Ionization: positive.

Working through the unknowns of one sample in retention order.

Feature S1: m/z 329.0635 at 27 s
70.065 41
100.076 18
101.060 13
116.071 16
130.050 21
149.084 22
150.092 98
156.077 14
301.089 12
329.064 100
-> Low-mass fragments fit 156.077 C6H10N3O2+, 150.092 C9H12NO+, 130.050 C5H8NO3+, 116.071 C5H10NO2+, 101.060 C5H9O2+, 100.076 C5H10NO+, 70.065 C4H8N+. Commonly read as 70.065 (proline immonium), though other structures fit. Formula: undetermined. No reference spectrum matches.

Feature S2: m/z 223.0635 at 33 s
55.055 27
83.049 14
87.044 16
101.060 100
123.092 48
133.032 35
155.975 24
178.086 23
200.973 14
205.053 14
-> Precursor loses H2O to 205.053. Low-mass fragments fit 123.092 C7H11N2+, 101.060 C5H9O2+, 87.044 C4H7O2+, 83.049 C5H7O+, 55.055 C4H7+. Formula: undetermined. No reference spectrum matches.

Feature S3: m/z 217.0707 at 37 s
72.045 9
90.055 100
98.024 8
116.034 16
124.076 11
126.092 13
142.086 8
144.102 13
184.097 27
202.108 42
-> Ion formula probably C9H13O6+. Another ion of the same compound would help confirm this. Much of the strong signal is not assigned to this ion.
